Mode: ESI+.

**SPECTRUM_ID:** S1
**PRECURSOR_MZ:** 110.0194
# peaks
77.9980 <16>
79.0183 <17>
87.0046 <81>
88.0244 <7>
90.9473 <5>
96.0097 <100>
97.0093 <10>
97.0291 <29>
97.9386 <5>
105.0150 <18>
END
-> Reads as magnesium adduct ion (MgC2H7O2Na+). This scan alone may not settle the call. Confidence 0.79. Observed at 5.4 min.

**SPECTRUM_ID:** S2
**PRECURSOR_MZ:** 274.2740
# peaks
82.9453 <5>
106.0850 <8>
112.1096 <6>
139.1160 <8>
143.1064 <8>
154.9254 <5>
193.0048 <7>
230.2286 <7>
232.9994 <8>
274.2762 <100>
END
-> Best ion formula, uncertain: C16H36NO2+. Observed at 5.6 min.

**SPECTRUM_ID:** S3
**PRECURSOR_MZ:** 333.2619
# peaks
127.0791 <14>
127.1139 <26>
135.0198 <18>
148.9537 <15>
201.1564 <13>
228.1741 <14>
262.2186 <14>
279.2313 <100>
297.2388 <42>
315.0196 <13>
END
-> Composition C18H37O5+; not identified further. This scan alone may not settle the call. Observed at 5.8 min.

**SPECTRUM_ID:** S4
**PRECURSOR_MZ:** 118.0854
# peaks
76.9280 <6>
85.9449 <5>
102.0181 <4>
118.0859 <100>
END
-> Best ion formula, uncertain: C5H12NO2+. Observed at 5.9 min.

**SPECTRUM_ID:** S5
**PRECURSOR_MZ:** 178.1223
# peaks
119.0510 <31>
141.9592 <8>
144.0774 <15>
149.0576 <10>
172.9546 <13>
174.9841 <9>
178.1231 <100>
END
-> Composition C11H16NO+; not identified further. This scan alone may not settle the call. Observed at 5.9 min.

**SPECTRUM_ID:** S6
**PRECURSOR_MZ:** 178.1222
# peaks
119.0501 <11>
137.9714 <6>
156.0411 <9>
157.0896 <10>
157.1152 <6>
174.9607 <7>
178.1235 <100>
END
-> Best ion formula, uncertain: C11H16NO+. Observed at 6.5 min.

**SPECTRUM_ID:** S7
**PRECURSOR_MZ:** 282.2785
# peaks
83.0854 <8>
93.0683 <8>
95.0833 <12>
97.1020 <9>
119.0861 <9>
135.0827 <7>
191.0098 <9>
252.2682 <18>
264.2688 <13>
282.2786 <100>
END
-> Ion C18H36NO+, likely [M+H]+ of C18H35NO; structure open. Observed at 6.9 min.

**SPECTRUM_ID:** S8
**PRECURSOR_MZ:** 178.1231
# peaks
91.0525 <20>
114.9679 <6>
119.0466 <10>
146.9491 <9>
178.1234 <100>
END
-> Best ion formula, uncertain: C11H16NO+. This scan alone may not settle the call. Observed at 7.0 min.

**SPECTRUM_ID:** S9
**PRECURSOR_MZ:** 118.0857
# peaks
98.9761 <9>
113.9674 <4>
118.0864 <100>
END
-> Best ion formula, uncertain: C5H12NO2+. This scan alone may not settle the call. Observed at 7.1 min.

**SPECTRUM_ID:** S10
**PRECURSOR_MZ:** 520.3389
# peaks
184.0732 <100> C5H15NO4P+
185.0772 <6>
235.9355 <5>
345.0714 <6>
361.2768 <5>
500.4905 <5>
502.3164 <5>
507.4965 <7>
518.3388 <5>
520.3454 <45>
END
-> A weak lead: LPC 18:2, C26H50NO7P, [M+H]+. Confidence 0.58. Observed at 7.1 min.

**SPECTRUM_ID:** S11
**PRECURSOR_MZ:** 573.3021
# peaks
131.0918 <7>
151.1512 <6>
313.2731 <100> C19H37O3+
314.2785 <31>
385.2740 <5> C18H42O6P+
554.2880 <7>
555.2950 <21> C25H48O11P+ loss of H2O
556.3056 <5>
570.3383 <6>
573.3027 <6> C25H50O12P+ (precursor)
END
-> Probably LPI 16:0, C25H49O12P, as [M+H]+. Confidence 0.75. Observed at 7.4 min.

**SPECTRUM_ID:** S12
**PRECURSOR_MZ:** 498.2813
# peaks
106.0499 <16> C3H8NO3+
184.0730 <100> C5H15NO4P+
185.0764 <11>
313.2735 <74> C19H37O3+
314.2815 <13>
326.2646 <12>
437.1986 <34>
438.2083 <11>
480.2826 <16>
496.3416 <38>
END
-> A weak lead: LPS 16:0, C22H44NO9P, [M+H]+. Confidence 0.65. Observed at 7.4 min.

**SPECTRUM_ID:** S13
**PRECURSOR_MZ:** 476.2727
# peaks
207.0048 <6>
223.0690 <6>
313.2721 <18> C19H37O3+
339.9686 <7>
415.2210 <7> C19H37NaO6P+ loss of C2H7NO
433.1876 <9>
433.2338 <67> C19H39NaO7P+ loss of C2H5N
434.2400 <14>
455.1792 <7>
476.2784 <100> C21H44NNaO7P+ (precursor)
END
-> A weak lead: LPE 16:0, C21H44NO7P, [M+Na]+. Confidence 0.60. Observed at 7.5 min.

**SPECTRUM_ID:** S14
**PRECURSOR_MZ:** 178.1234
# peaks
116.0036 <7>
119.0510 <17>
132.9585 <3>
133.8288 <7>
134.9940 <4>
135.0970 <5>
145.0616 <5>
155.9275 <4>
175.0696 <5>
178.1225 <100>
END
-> Composition C11H16NO+; not identified further. This scan alone may not settle the call. Observed at 7.6 min.

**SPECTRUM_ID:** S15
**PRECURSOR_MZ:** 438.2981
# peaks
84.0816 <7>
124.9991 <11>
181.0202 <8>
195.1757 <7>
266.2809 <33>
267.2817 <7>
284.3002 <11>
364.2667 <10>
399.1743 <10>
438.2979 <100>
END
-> Composition C21H45NO6P+; not identified further. This scan alone may not settle the call. Observed at 7.7 min.

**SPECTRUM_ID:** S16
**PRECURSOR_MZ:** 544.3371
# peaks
86.0955 <10> C5H12N+
104.1057 <27> C5H14NO+
146.9802 <9>
184.0730 <5>
339.2921 <9> C24H37N+•
485.2634 <68> C23H43NaO7P+ loss of C3H9N
486.2663 <23>
541.3339 <10>
541.8361 <10>
544.3356 <100>
END
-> Ion C26H52NNaO7P+, likely [M+Na]+ of C26H52NO7P; structure open. Class: Glycerophospholipids. Confidence 0.95. Observed at 7.8 min.

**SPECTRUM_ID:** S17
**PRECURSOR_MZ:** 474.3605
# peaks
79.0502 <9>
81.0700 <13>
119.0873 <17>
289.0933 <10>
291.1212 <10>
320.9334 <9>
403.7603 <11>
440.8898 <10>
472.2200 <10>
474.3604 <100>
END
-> Best ion formula, uncertain: C29H48NO4+. This scan alone may not settle the call. Observed at 7.8 min.

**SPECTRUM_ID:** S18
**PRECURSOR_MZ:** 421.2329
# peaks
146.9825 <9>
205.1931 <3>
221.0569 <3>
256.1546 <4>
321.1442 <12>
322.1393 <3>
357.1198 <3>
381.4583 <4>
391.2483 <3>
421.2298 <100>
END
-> Tentatively Tri(butoxyethyl)phosphate, CCCCOCCOP(=O)(OCCOCCCC)OCCOCCCC (C18H39O7P, [M+Na]+). Observed at 7.9 min.

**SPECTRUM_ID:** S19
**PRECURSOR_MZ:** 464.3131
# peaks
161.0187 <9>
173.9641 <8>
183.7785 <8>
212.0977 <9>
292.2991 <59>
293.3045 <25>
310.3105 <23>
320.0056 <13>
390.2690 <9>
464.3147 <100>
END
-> Best ion formula, uncertain: C23H47NO6P+. Observed at 7.9 min.

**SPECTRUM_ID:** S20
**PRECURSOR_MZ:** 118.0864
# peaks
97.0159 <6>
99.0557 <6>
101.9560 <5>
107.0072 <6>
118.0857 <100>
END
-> Best ion formula, uncertain: C5H12NO2+. Observed at 8.0 min.

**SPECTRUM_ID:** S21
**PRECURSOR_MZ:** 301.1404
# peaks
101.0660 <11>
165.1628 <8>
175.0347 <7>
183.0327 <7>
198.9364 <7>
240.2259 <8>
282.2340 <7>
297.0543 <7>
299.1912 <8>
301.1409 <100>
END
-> Composition C16H22NaO4+; not identified further. This ion alone may not settle the call. Observed at 8.1 min.

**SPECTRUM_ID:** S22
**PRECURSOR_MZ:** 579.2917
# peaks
176.0757 <17>
182.1165 <14>
287.0244 <15>
301.1408 <100> C16H22NaO4+
390.2762 <11>
391.3220 <11>
423.1760 <11> C23H28NaO6+
516.9794 <13>
541.0792 <11>
558.6041 <11>
END
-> Best ion formula, uncertain: C32H44NaO8+. This scan alone may not settle the call. Confidence 0.78. Observed at 8.2 min.

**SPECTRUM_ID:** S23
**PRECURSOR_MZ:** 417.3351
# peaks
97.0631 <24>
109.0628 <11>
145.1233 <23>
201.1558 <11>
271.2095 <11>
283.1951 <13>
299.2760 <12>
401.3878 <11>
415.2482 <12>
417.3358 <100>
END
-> Best ion formula, uncertain: C27H45O3+. Observed at 8.5 min.

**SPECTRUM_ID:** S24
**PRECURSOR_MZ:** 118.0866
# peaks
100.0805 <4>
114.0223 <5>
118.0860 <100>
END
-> Best ion formula, uncertain: C5H12NO2+. This scan alone may not settle the call. Observed at 8.8 min.

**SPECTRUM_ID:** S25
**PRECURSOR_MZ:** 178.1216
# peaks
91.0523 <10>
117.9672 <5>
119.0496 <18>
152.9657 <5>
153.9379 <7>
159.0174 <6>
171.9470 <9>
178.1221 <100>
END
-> Best ion formula, uncertain: C11H16NO+. Observed at 8.8 min.

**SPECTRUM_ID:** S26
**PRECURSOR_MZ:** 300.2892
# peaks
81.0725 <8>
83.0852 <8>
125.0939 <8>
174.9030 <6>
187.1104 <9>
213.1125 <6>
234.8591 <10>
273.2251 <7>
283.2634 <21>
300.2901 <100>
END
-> Composition C18H38NO2+; not identified further. Observed at 8.9 min.

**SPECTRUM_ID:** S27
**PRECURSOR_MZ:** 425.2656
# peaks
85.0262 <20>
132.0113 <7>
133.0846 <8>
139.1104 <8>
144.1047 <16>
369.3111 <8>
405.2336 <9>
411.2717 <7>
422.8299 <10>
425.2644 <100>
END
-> Best ion formula, uncertain: C25H38NaO4+. This ion alone may not settle the call. Observed at 9.0 min.

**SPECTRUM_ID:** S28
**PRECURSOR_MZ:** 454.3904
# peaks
85.0283 <30> C4H5O2+
86.0293 <3>
107.0881 <3>
135.1124 <3>
293.2823 <4> C20H37O+
313.2784 <5>
316.7739 <4>
395.3126 <5> C24H43O4+ loss of C3H9N
421.2732 <5>
454.3887 <100> C27H52NO4+ (precursor)
END
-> Best ion formula, uncertain: C27H52NO4+. Confidence 0.58. Observed at 9.0 min.

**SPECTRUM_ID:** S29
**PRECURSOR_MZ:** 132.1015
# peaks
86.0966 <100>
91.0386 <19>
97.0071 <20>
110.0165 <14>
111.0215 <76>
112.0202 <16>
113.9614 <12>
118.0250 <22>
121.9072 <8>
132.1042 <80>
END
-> Precursor loses CH2O2 to 86.0966. Observed at 9.1 min.

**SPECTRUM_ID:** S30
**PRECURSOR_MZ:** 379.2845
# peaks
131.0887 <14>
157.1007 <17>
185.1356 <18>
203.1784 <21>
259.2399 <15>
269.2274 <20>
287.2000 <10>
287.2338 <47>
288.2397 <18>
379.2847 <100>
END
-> Best ion formula, uncertain: C23H39O4+. Observed at 9.1 min.

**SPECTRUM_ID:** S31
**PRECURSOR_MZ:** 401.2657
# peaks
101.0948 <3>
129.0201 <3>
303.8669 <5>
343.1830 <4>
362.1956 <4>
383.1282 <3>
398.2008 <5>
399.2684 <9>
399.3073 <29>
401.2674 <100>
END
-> Best ion formula, uncertain: C23H38NaO4+. This ion alone may not settle the call. Observed at 9.1 min.

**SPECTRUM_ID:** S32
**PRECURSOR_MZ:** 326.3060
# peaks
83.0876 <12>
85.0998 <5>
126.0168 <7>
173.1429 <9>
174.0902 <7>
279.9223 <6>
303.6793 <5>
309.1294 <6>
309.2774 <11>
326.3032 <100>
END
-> Best ion formula, uncertain: C20H40NO2+. Observed at 9.1 min.

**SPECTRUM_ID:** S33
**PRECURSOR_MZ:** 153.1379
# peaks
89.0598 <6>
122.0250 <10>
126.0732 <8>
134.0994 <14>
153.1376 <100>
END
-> Best ion formula, uncertain: C9H17N2+. Observed at 9.1 min.

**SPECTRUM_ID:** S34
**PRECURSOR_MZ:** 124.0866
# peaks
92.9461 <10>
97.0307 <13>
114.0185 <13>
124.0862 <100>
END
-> Ion C6H10N3+, likely [M+H]+ of C6H9N3; structure open. Observed at 9.2 min.

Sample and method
MS platform: maXis
Run type: pooled QC
Dataset: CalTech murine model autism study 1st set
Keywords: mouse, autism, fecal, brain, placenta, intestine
